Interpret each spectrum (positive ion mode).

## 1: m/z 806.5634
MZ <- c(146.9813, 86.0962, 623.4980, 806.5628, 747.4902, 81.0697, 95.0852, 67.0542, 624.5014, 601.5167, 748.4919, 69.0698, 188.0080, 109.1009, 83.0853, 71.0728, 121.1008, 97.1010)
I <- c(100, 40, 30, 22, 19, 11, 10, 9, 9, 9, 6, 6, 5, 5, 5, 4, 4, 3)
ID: Ion C44H82NNaO8P+, likely [M+Na]+ of C44H82NO8P; structure open. Confidence 0.84. It comes off at 8.7 min.
Assigned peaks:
  806.5628: C44H82NNaO8P+ (precursor)
  747.4902: C41H73NaO8P+ (loss of C3H9N)
  188.0080: C4H8NNaO4P+
  146.9813: C2H5NaO4P+
  109.1009: C8H13+
  95.0852: C7H11+
  86.0962: C5H12N+
  83.0853: C6H11+
  81.0697: C6H9+
  69.0698: C5H9+
  67.0542: C5H7+

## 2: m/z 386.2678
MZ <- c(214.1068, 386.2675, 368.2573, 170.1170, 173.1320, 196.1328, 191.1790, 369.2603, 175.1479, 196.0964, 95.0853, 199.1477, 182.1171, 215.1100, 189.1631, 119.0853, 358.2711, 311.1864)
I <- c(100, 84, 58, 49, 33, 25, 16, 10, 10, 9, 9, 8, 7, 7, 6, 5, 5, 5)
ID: Ion C24H36NO3+, likely [M+H]+ of C24H35NO3; structure open. Confidence 0.92. It comes off at 8.7 min.
Assigned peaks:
  386.2675: C24H36NO3+ (precursor)
  368.2573: C24H34NO2+ (loss of H2O)
  199.1477: C15H19+
  196.1328: C11H18NO2+
  196.0964: C10H14NO3+
  191.1790: C14H23+
  189.1631: C14H21+
  182.1171: C10H16NO2+
  175.1479: C13H19+
  173.1320: C13H17+
  170.1170: C9H16NO2+
  119.0853: C9H11+
  95.0853: C7H11+

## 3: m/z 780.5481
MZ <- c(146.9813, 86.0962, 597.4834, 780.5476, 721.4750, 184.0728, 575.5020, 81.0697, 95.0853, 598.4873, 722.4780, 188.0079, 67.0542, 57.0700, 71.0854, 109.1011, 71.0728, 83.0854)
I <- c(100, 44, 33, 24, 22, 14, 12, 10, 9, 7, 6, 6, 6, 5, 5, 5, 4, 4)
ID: Ion C42H80NNaO8P+, likely [M+Na]+ of C42H80NO8P; structure open. Confidence 0.89. It comes off at 8.7 min.
Assigned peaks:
  780.5476: C42H80NNaO8P+ (precursor)
  721.4750: C39H71NaO8P+ (loss of C3H9N)
  575.5020: C37H67O4+
  188.0079: C4H8NNaO4P+
  146.9813: C2H5NaO4P+
  109.1011: C8H13+
  95.0853: C7H11+
  86.0962: C5H12N+
  83.0854: C6H11+
  81.0697: C6H9+
  71.0854: C5H11+
  67.0542: C5H7+
  57.0700: C4H9+

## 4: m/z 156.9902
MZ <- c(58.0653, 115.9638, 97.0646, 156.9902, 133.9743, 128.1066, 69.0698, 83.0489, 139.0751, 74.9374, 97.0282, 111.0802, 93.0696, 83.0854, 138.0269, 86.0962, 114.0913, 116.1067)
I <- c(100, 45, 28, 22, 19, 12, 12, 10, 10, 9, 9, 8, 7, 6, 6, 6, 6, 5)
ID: No formula scored well. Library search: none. It comes off at 8.7 min.

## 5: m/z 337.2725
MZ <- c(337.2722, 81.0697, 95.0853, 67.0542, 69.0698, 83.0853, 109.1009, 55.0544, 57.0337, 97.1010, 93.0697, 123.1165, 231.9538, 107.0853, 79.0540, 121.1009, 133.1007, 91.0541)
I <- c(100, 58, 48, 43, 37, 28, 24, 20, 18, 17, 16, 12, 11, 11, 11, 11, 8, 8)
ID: Likely the lipid MG 18:2 (C21H38O4, [M+H-H2O]+). Confidence 0.70. It comes off at 8.7 min.
Assigned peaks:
  337.2722: C21H37O3+ (precursor)
  133.1007: C10H13+
  123.1165: C9H15+
  121.1009: C9H13+
  109.1009: C8H13+
  107.0853: C8H11+
  97.1010: C7H13+
  95.0853: C7H11+
  93.0697: C7H9+
  91.0541: C7H7+
  83.0853: C6H11+
  81.0697: C6H9+
  79.0540: C6H7+
  69.0698: C5H9+
  67.0542: C5H7+
  57.0337: C3H5O+
  55.0544: C4H7+

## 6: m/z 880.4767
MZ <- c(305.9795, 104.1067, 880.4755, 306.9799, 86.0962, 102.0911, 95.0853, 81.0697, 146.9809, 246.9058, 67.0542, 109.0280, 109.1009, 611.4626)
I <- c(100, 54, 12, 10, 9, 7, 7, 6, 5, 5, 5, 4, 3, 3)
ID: Tentative composition C42H72NO18+. The selected precursor is its M+2 isotope peak. It comes off at 8.7 min.

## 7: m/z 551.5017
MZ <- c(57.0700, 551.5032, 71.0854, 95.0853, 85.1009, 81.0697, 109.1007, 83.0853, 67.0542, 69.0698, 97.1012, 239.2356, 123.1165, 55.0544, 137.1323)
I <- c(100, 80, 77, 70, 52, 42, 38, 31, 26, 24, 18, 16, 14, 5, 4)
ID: Tentative composition C35H67O4+. It comes off at 8.7 min.
Assigned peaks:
  551.5032: C35H67O4+ (precursor)
  239.2356: C16H31O+
  137.1323: C10H17+
  123.1165: C9H15+
  109.1007: C8H13+
  97.1012: C7H13+
  95.0853: C7H11+
  85.1009: C6H13+
  83.0853: C6H11+
  81.0697: C6H9+
  71.0854: C5H11+
  69.0698: C5H9+
  67.0542: C5H7+
  57.0700: C4H9+
  55.0544: C4H7+

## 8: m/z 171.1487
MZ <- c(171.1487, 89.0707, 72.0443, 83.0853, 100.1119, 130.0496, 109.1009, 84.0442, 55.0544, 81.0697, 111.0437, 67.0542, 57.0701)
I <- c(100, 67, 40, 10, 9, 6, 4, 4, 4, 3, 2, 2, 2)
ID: Tentatively 3-Cyclohexyl-1,1-dimethylurea, CN(C)C(=O)NC1CCCCC1 (C9H18N2O, [M+H]+). Confidence 0.64. It comes off at 8.7 min.
Assigned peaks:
  171.1487: C9H19N2O+ (precursor)
  109.1009: C8H13+ (loss of CH6N2O)
  100.1119: C6H14N+ (loss of C3H5NO)
  89.0707: C3H9N2O+ (loss of C6H10)
  84.0442: C4H6NO+ (loss of C5H13N)
  83.0853: C6H11+ (loss of C3H8N2O)
  72.0443: C3H6NO+ (loss of C6H13N)
  55.0544: C4H7+
Candidates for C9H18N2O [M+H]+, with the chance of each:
  3-Cyclohexyl-1,1-dimethylurea, CN(C)C(=O)NC1CCCCC1, p=0.64
  none of these, p=0.36

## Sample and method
Instrument: Q Exactive
Run type: blank
Method: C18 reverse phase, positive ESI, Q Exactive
Study: Chemical and Genetic Fungal Diversity
